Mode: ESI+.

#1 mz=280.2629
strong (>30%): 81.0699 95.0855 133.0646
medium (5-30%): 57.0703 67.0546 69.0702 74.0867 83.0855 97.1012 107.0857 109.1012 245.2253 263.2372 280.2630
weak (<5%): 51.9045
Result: The ion is C18H34NO+. Confidence 0.96. RT 5.9 min.
Fragment ions: 280.2630 C18H34NO+ precursor; 263.2372 C18H31O+ loss of NH3; 245.2253 C18H29+ loss of H2O + NH3; 109.1012 C8H13+; 107.0857 C8H11+; 97.1012 C7H13+; 95.0855 C7H11+; 83.0855 C6H11+; 81.0699 C6H9+; 69.0702 C5H9+; 67.0546 C5H7+; 57.0703 C4H9+

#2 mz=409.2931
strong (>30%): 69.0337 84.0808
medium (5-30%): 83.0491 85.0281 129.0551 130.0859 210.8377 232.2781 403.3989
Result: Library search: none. No confident formula. Fragments with one fitting formula: 130.0859 C6H12NO2+, 129.0551 C6H9O3+, 85.0281 C4H5O2+, 84.0808 C5H10N+, 83.0491 C5H7O+, 69.0337 C4H5O+. Commonly read as 84.0808 (lysine or pipecolate immonium), though other structures fit. RT 5.9 min.

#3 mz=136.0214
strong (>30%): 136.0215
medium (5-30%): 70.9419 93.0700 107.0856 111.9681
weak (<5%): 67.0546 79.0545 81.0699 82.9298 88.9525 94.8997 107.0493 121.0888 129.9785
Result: Tentative composition C7H6NS+. RT 5.8 min.

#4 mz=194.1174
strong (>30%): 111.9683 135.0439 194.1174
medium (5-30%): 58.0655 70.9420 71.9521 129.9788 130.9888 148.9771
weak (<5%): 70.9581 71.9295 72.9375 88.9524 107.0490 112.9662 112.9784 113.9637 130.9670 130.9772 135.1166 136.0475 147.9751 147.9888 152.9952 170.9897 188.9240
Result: [M]+ of C11H16NO2; best candidate, uncertain: (4-carboxyphenyl)methyl-trimethylazanium, C[N+](C)(C)Cc1ccc(C(=O)O)cc1. RT 5.7 min.

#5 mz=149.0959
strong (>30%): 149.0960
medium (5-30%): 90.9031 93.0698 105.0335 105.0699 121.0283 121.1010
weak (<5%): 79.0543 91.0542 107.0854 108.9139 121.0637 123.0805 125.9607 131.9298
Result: Ion C10H13O+, likely [M+H]+ of C10H12O; structure open. Confidence 0.70. RT 5.9 min.
Ranked candidates for C10H12O [M+H]+: Mesitaldehyde, Cc1cc(C)c(C=O)c(C)c1 (0.11); Cuminaldehyde, CC(C)c1ccc(C=O)cc1 (0.03); 2,4,5-trimethylbenzaldehyde, Cc1cc(C)c(C=O)cc1C (0.03); something else (0.83)
Fragment ions: 149.0960 C10H13O+ precursor; 123.0805 C8H11O+ loss of C2H2; 121.1010 C9H13+ loss of CO; 107.0854 C8H11+ loss of C2H2O; 105.0699 C8H9+ loss of C2H4O; 105.0335 C7H5O+ loss of C3H8; 93.0698 C7H9+ loss of C3H4O; 91.0542 C7H7+ loss of C3H6O; 79.0543 C6H7+ loss of C4H6O

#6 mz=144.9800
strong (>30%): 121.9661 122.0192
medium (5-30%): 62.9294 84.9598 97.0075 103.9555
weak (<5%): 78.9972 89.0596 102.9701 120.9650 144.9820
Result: Reads as inorganic or metal-containing ion. Confidence 0.80. RT 5.8 min.

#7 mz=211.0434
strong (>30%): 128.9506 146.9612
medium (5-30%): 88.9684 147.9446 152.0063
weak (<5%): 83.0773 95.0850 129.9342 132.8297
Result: Reads as inorganic or metal-containing ion. Confidence 0.80. RT 6.0 min.

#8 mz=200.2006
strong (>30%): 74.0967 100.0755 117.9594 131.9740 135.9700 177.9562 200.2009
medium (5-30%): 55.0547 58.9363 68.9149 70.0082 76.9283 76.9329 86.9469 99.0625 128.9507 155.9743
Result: The ion is C12H26NO+. A better scan would help confirm this. Some main peaks are unassigned, so the spectrum may be mixed. RT 6.0 min.

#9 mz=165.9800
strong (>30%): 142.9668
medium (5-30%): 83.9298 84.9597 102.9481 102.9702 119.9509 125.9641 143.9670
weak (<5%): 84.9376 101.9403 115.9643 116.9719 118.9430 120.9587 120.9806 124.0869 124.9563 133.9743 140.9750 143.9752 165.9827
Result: Reads as inorganic or metal-containing ion. Confidence 0.80. RT 6.0 min.

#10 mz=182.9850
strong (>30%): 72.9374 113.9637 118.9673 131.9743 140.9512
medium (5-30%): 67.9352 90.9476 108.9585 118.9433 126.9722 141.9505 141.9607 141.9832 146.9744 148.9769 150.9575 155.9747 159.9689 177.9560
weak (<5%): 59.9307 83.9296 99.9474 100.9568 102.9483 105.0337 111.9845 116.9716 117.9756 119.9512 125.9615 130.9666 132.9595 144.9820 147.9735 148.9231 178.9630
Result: Reads as inorganic or metal-containing ion. Confidence 0.80. RT 5.8 min.

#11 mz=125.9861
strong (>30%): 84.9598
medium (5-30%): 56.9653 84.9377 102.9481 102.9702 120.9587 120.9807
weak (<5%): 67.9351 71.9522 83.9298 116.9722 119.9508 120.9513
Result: Reads as inorganic or metal-containing ion. Confidence 0.80. RT 5.8 min.

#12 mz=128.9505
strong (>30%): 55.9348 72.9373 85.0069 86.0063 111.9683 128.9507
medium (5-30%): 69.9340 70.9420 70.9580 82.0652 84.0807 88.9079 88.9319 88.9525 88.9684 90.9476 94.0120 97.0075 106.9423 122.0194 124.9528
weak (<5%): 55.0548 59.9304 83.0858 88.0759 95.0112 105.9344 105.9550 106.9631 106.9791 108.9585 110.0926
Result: Reads as inorganic or metal-containing ion. Confidence 0.80. RT 6.0 min.

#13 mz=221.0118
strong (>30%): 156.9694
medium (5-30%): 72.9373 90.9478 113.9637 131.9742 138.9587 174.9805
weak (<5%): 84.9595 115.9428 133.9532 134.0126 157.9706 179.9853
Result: Reads as inorganic or metal-containing ion. Confidence 0.80. RT 6.0 min.

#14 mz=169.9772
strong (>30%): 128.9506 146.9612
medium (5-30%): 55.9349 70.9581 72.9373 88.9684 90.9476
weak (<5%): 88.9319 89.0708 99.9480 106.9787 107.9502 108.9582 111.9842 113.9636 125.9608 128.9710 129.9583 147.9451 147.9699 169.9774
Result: Reads as inorganic or metal-containing ion. Confidence 0.80. RT 6.0 min.

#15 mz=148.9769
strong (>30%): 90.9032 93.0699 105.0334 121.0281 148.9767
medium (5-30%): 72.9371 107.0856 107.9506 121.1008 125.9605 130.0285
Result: Reads as inorganic or metal-containing ion. A better scan would help confirm this. Confidence 0.78. RT 5.9 min.

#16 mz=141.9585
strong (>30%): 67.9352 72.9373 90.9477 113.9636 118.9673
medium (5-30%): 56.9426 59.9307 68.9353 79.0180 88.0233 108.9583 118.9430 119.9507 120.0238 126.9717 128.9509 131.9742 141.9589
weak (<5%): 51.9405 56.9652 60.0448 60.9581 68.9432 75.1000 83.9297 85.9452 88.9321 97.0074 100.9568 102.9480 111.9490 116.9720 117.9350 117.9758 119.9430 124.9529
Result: Reads as inorganic or metal-containing ion. Confidence 0.80. RT 5.7 min.

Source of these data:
Sample origin: Rattus norvegicus
Acquired on: Q Exactive
Preparation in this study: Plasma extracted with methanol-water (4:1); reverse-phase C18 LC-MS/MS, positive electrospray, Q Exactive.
Light cycle: circadian disruption
Extract: methanol-water (4:1)
Time: day 60
Strain: Sprague-Dawley
Latitude and longitude as deposited: 40.10 N, 102.50 W
Material: blood plasma
Method: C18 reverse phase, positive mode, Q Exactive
Treatment: control diet
Dataset: ONR Primary - Rat - plasma
